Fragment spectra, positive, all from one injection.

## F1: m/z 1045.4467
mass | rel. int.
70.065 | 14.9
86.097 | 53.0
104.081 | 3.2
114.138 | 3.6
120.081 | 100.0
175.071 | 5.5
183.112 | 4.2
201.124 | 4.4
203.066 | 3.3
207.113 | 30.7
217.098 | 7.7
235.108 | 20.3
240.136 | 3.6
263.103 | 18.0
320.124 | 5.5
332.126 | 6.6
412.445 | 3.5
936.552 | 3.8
Best ion formula, uncertain: C46H65N10O18+. (p = 0.63). Elutes at 3.1 min.
Peak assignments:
- 235.108 C12H15N2O3+
- 217.098 C12H13N2O2+
- 207.113 C11H15N2O2+
- 201.124 C9H17N2O3+
- 183.112 C9H15N2O2+
- 175.071 C6H11N2O4+
- 120.081 C8H10N+
- 86.097 C5H12N+
- 70.065 C4H8N+

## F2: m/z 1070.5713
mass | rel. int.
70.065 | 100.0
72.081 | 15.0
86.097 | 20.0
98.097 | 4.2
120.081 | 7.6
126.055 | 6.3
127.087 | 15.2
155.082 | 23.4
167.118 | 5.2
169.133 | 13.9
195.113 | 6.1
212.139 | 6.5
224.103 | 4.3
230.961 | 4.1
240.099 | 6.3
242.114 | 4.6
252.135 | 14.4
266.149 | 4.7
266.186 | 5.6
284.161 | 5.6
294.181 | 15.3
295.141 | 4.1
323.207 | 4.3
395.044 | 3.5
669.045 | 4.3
Low-mass fragments fit 169.133 C9H17N2O+, 167.118 C9H15N2O+, 155.082 C7H11N2O2+, 127.087 C6H11N2O+, 126.055 C6H8NO2+, 120.081 C8H10N+, 86.097 C5H12N+, 72.081 C4H10N+, 70.065 C4H8N+. No confident formula. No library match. Elutes at 3.1 min.

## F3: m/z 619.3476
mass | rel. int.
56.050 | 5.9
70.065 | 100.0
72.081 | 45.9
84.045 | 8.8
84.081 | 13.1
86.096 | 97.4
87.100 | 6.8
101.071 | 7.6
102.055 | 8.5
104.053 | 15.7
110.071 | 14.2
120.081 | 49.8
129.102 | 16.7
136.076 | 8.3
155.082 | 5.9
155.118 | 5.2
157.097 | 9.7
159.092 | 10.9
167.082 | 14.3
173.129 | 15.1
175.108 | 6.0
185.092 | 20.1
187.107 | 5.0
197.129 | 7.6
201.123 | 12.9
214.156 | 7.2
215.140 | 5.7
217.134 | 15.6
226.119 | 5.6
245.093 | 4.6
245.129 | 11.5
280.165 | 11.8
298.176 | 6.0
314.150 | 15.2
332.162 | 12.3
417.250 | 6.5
Ion C30H47N6O8+, likely [M+H]+ of C30H46N6O8; structure open. (p = 0.74). Elutes at 3.1 min.
Candidates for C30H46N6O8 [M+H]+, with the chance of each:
- 0.10 CC(C)CC(NC(=O)C(CO)NC(=O)C1CCCN1C(=O)C(N)Cc1ccccc1)C(=O)NC(C(=O)NCC(=O)O)C(C)C (in silico)
- 0.03 CCC(C)C(NC(=O)C(CO)NC(=O)C1CCCN1C(=O)C(N)Cc1ccccc1)C(=O)NC(C(=O)NCC(=O)O)C(C)C (in silico)
- 0.87 none of these
Peak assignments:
- 314.150 C17H20N3O3+
- 298.176 C14H24N3O4+
- 245.129 C14H17N2O2+
- 245.093 C13H13N2O3+
- 226.119 C10H16N3O3+
- 217.134 C13H17N2O+
- 215.140 C10H19N2O3+
- 214.156 C10H20N3O2+
- 201.123 C9H17N2O3+
- 197.129 C10H17N2O2+
- 187.107 C8H15N2O3+
- 185.092 C8H13N2O3+
- 175.108 C7H15N2O3+
- 173.129 C8H17N2O2+
- 167.082 C8H11N2O2+
- 159.092 C10H11N2+
- 157.097 C7H13N2O2+
- 155.118 C8H15N2O+
- 155.082 C7H11N2O2+
- 136.076 C8H10NO+
- 120.081 C8H10N+
- 110.071 C5H8N3+
- 102.055 C4H8NO2+
- 101.071 C4H9N2O+
- 86.096 C5H12N+
- 84.081 C5H10N+
- 84.045 C4H6NO+
- 72.081 C4H10N+
- 70.065 C4H8N+
- 56.050 C3H6N+

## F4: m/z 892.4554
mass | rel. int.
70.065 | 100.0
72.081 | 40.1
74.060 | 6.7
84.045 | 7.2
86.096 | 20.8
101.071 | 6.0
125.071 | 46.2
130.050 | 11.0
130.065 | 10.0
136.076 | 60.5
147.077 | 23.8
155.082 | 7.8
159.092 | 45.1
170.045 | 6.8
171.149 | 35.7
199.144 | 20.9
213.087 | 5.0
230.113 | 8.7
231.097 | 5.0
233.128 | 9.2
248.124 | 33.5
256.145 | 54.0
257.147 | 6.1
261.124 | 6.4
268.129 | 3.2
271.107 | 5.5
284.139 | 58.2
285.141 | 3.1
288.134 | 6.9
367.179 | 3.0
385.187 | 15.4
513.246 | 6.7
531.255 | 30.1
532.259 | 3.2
Likely CC(C)C(N)C(=O)NC(C(=O)NC(Cc1ccc(O)cc1)C(=O)N1CCCC1C(=O)NC(Cc1c[nH]c2ccccc12)C(=O)NC(C(=O)NC(CCC(N)=O)C(=O)O)C(C)O)C(C)C or a close isomer (C44H61N9O11, [M+H]+). Likely class: Polypeptides. (p = 0.77). Elutes at 3.2 min.
Candidates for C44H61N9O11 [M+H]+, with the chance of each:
- 0.77 CC(C)C(N)C(=O)NC(C(=O)NC(Cc1ccc(O)cc1)C(=O)N1CCCC1C(=O)NC(Cc1c[nH]c2ccccc12)C(=O)NC(C(=O)NC(CCC(N)=O)C(=O)O)C(C)O)C(C)C
- 0.23 none of these
Peak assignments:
- 288.134 C15H18N3O3+
- 284.139 C16H18N3O2+
- 271.107 C15H15N2O3+
- 261.124 C14H17N2O3+
- 256.145 C15H18N3O+
- 248.124 C9H18N3O5+
- 233.128 C13H17N2O2+
- 231.097 C9H15N2O5+
- 230.113 C9H16N3O4+
- 199.144 C10H19N2O2+
- 171.149 C9H19N2O+
- 170.045 C7H8NO4+
- 159.092 C10H11N2+
- 155.082 C7H11N2O2+
- 147.077 C5H11N2O3+
- 136.076 C8H10NO+
- 130.065 C9H8N+
- 130.050 C5H8NO3+
- 125.071 C6H9N2O+
- 101.071 C4H9N2O+
- 86.096 C5H12N+
- 84.045 C4H6NO+
- 74.060 C3H8NO+
- 72.081 C4H10N+
- 70.065 C4H8N+

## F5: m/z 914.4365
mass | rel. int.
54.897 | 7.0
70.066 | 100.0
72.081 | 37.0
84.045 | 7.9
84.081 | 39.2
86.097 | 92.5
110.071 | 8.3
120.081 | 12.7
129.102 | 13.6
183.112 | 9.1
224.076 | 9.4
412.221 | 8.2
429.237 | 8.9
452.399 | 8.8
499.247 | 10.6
Likely CC(C)C(N)C(=O)NC(C(=O)NC(Cc1ccc(O)cc1)C(=O)N1CCCC1C(=O)NC(Cc1c[nH]c2ccccc12)C(=O)NC(C(=O)NC(CCC(N)=O)C(=O)O)C(C)O)C(C)C or a close isomer (C44H61N9O11, [M+Na]+). Another ion of the same compound would help confirm this. (p = 0.72). Elutes at 3.2 min.
Peak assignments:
- 120.081 C8H10N+
- 110.071 C5H8N3+
- 86.097 C5H12N+
- 84.081 C5H10N+
- 84.045 C4H6NO+
- 72.081 C4H10N+
- 70.066 C4H8N+

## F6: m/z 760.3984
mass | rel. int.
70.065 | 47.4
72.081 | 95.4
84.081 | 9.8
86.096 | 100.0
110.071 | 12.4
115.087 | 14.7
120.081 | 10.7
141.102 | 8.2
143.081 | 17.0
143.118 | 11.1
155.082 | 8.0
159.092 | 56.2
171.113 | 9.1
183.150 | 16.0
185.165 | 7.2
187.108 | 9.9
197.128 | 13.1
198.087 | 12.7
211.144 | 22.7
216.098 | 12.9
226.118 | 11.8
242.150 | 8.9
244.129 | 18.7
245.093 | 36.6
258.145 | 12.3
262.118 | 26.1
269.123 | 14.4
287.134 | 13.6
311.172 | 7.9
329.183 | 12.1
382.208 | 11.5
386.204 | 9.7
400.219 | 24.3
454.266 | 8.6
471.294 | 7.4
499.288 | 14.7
Ion C35H54N9O10+, likely [M+H]+ of C35H53N9O10; structure open. Likely class: Polypeptides. (p = 0.77). Elutes at 3.2 min.
Peak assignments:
- 499.288 C22H39N6O7+
- 269.123 C10H21O8+
- 262.118 C13H16N3O3+
- 258.145 C11H20N3O4+
- 245.093 C13H13N2O3+
- 244.129 C10H18N3O4+
- 242.150 C11H20N3O3+
- 226.118 C10H16N3O3+
- 216.098 C8H14N3O4+
- 211.144 C11H19N2O2+
- 198.087 C8H12N3O3+
- 197.128 C10H17N2O2+
- 187.108 C8H15N2O3+
- 185.165 C10H21N2O+
- 183.150 C10H19N2O+
- 171.113 C8H15N2O2+
- 159.092 C10H11N2+
- 155.082 C7H11N2O2+
- 143.118 C7H15N2O+
- 143.081 C6H11N2O2+
- 141.102 C7H13N2O+
- 120.081 C8H10N+
- 115.087 C5H11N2O+
- 110.071 C5H8N3+
- 86.096 C5H12N+
- 84.081 C5H10N+
- 72.081 C4H10N+
- 70.065 C4H8N+

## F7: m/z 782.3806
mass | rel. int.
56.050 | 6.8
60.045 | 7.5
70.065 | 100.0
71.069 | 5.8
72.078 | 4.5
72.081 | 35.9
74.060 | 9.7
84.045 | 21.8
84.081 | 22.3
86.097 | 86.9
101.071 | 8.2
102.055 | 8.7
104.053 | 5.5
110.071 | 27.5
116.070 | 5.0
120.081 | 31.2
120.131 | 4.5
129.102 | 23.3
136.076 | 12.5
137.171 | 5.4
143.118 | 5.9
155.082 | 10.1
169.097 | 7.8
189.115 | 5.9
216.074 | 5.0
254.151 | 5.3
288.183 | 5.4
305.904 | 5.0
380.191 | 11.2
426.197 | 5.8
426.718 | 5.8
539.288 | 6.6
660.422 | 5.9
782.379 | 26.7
Ion C35H53N9NaO10+, likely [M+Na]+ of C35H53N9O10; structure open. Another ion of the same compound would help confirm this. (p = 0.71). Elutes at 3.2 min.
Peak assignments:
- 782.379 C35H53N9NaO10+ (precursor)
- 169.097 C8H13N2O2+
- 155.082 C7H11N2O2+
- 143.118 C7H15N2O+
- 136.076 C8H10NO+
- 120.081 C8H10N+
- 116.070 C5H10NO2+
- 110.071 C5H8N3+
- 102.055 C4H8NO2+
- 101.071 C4H9N2O+
- 86.097 C5H12N+
- 84.081 C5H10N+
- 84.045 C4H6NO+
- 74.060 C3H8NO+
- 72.081 C4H10N+
- 70.065 C4H8N+
- 60.045 C2H6NO+
- 56.050 C3H6N+

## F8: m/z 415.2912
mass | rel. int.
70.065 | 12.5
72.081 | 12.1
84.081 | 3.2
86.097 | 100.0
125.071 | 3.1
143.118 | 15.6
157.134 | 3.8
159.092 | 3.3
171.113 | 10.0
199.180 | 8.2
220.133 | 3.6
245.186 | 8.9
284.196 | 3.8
[M+H]+ of C20H38N4O5; a weak lead is CC(C)CC(NC(=O)C(CC(C)C)NC(=O)C(NC(=O)C(C)N)C(C)C)C(=O)O or something close to it. Likely class: Polypeptides. (p = 0.51). Elutes at 3.2 min.
Peak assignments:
- 245.186 C12H25N2O3+
- 199.180 C11H23N2O+
- 171.113 C8H15N2O2+
- 143.118 C7H15N2O+
- 86.097 C5H12N+
- 72.081 C4H10N+
- 70.065 C4H8N+

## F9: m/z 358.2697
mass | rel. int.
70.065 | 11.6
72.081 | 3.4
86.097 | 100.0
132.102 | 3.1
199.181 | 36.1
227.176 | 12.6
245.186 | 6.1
Ion C18H36N3O4+, likely [M+H]+ of C18H35N3O4; structure open. (p = 0.99). Elutes at 3.2 min.
Candidates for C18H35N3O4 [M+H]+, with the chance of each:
- 0.15 Leu-leu-leu, CC(C)CC(N)C(=O)NC(CC(C)C)C(=O)NC(CC(C)C)C(=O)O
- 0.04 Ile-Ile-Ile, CCC(C)C(N)C(=O)NC(C(=O)NC(C(=O)O)C(C)CC)C(C)CC
- 0.81 none of these
Peak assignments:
- 245.186 C12H25N2O3+
- 227.176 C12H23N2O2+
- 199.181 C11H23N2O+
- 86.097 C5H12N+
- 70.065 C4H8N+

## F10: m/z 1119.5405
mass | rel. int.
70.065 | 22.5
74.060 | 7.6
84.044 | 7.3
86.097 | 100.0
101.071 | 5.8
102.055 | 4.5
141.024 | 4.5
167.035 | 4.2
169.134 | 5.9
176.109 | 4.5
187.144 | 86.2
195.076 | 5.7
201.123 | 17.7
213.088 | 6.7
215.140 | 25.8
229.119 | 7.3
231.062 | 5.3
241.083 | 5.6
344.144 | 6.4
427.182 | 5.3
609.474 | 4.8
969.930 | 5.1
Low-mass fragments fit 169.134 C9H17N2O+, 101.071 C4H9N2O+, 86.097 C5H12N+, 84.044 C4H6NO+, 74.060 C3H8NO+, 70.065 C4H8N+. No confident formula. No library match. Elutes at 3.2 min.

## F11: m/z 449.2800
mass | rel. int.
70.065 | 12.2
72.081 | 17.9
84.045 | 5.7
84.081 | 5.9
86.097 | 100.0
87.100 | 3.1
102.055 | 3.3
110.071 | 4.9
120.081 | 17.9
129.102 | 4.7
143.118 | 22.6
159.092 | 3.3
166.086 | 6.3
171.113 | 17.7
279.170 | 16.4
Candidate ion formulas, none certain: C28H37N2O3+ (91% of fragment height). If right, neutral C28H36N2O3, [M+H]+. If C28H37N2O3+: main product ions: 279.170 C15H23N2O3+, 171.113 C8H15N2O2+, 166.086 C9H12NO2+, 143.118 C7H15N2O+, 120.081 C8H10N+, 86.097 C5H12N+, 84.081 C5H10N+, 84.045 C4H6NO+, 72.081 C4H10N+, 70.065 C4H8N+. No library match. Elutes at 3.2 min.

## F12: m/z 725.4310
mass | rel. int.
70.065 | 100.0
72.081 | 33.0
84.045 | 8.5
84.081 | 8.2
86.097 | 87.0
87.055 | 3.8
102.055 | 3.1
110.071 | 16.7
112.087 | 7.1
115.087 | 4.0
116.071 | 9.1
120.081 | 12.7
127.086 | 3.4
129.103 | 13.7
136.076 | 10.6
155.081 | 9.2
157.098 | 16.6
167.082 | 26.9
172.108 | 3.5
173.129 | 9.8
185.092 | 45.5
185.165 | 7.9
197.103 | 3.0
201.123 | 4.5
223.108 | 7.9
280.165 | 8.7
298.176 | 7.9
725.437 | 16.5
Low-mass fragments fit 173.129 C8H17N2O2+, 167.082 C8H11N2O2+, 157.098 C7H13N2O2+, 136.076 C8H10NO+, 120.081 C8H10N+, 116.071 C5H10NO2+, 112.087 C5H10N3+, 110.071 C5H8N3+, 86.097 C5H12N+, 84.081 C5H10N+, 84.045 C4H6NO+, 72.081 C4H10N+, 70.065 C4H8N+. No confident formula. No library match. Elutes at 3.2 min.

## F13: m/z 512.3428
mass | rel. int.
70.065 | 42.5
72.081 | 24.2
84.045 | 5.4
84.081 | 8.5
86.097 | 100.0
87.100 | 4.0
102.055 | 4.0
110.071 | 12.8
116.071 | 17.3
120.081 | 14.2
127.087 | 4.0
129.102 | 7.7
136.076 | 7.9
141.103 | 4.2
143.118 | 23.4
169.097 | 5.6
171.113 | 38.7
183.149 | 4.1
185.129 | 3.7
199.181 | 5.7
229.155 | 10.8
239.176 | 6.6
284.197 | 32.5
Ion C25H46N5O6+, likely [M+H]+ of C25H45N5O6; structure open. This scan alone may not settle the call. (p = 0.88). Elutes at 3.2 min.
Peak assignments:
- 284.197 C14H26N3O3+
- 239.176 C13H23N2O2+
- 229.155 C11H21N2O3+
- 199.181 C11H23N2O+
- 183.149 C10H19N2O+
- 171.113 C8H15N2O2+
- 169.097 C8H13N2O2+
- 143.118 C7H15N2O+
- 141.103 C7H13N2O+
- 136.076 C8H10NO+
- 127.087 C6H11N2O+
- 120.081 C8H10N+
- 116.071 C5H10NO2+
- 110.071 C5H8N3+
- 102.055 C4H8NO2+
- 86.097 C5H12N+
- 84.081 C5H10N+
- 84.045 C4H6NO+
- 72.081 C4H10N+
- 70.065 C4H8N+

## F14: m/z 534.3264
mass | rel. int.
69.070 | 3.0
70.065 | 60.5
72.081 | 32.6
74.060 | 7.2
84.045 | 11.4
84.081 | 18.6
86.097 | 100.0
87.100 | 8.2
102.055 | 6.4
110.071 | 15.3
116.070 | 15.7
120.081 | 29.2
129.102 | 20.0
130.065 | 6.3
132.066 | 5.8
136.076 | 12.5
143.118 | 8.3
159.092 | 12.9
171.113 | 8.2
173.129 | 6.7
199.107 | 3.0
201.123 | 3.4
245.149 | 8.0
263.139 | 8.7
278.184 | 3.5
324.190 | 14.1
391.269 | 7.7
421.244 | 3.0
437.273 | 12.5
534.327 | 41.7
Ion C25H45N5NaO6+, likely [M+Na]+ of C25H45N5O6; structure open. Another ion of the same compound would help confirm this. (p = 0.83). Elutes at 3.2 min.
Peak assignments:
- 534.327 C25H45N5NaO6+ (precursor)
- 437.273 C20H38N4NaO5+ (C5H7NO lost)
- 324.190 C14H27N3NaO4+
- 263.139 C14H19N2O3+
- 245.149 C11H21N2O4+
- 173.129 C8H17N2O2+
- 171.113 C8H15N2O2+
- 159.092 C10H11N2+
- 143.118 C7H15N2O+
- 136.076 C8H10NO+
- 132.066 C5H10NO3+
- 130.065 C9H8N+
- 120.081 C8H10N+
- 116.070 C5H10NO2+
- 110.071 C5H8N3+
- 102.055 C4H8NO2+
- 86.097 C5H12N+
- 84.081 C5H10N+
- 84.045 C4H6NO+
- 74.060 C3H8NO+
- 72.081 C4H10N+
- 70.065 C4H8N+

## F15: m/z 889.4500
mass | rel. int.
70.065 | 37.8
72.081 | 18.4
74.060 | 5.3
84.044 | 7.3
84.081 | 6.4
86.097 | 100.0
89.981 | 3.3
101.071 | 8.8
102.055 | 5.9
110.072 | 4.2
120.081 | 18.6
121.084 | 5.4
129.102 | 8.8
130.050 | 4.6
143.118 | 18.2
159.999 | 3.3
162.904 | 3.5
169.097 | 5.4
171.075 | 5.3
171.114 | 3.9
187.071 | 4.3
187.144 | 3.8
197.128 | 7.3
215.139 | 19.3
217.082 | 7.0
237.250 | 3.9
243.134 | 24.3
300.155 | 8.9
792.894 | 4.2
Best ion formula, uncertain: C38H65N8O16+. (p = 0.71). Elutes at 3.2 min.
Peak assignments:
- 300.155 C13H22N3O5+
- 243.134 C11H19N2O4+
- 217.082 C8H13N2O5+
- 215.139 C10H19N2O3+
- 197.128 C10H17N2O2+
- 187.071 C7H11N2O4+
- 169.097 C8H13N2O2+
- 143.118 C7H15N2O+
- 130.050 C5H8NO3+
- 120.081 C8H10N+
- 110.072 C5H8N3+
- 102.055 C4H8NO2+
- 101.071 C4H9N2O+
- 86.097 C5H12N+
- 84.081 C5H10N+
- 84.044 C4H6NO+
- 74.060 C3H8NO+
- 72.081 C4H10N+
- 70.065 C4H8N+

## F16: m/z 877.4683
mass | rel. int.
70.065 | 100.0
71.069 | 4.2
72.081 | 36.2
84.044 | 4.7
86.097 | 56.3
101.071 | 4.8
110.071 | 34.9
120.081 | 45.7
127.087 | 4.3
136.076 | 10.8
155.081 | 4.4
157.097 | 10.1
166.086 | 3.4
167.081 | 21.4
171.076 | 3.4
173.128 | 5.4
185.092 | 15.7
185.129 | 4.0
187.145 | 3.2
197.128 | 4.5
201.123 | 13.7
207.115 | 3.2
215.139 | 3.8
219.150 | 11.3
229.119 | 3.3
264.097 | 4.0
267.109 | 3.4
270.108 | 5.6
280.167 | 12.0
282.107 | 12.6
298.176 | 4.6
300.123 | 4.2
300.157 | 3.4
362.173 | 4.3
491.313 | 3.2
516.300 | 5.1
Low-mass fragments fit 157.097 C7H13N2O2+, 136.076 C8H10NO+, 120.081 C8H10N+, 110.071 C5H8N3+, 86.097 C5H12N+, 72.081 C4H10N+, 70.065 C4H8N+. No confident formula. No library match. Elutes at 3.2 min.

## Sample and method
Organism or sample type: Mus musculus
MS platform: Q Exactive
Method: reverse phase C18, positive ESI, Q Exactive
Material: colon
Extract: methanol-water (1:1)
Data set: ABX 3D Mouse Plates 1-16
Accession: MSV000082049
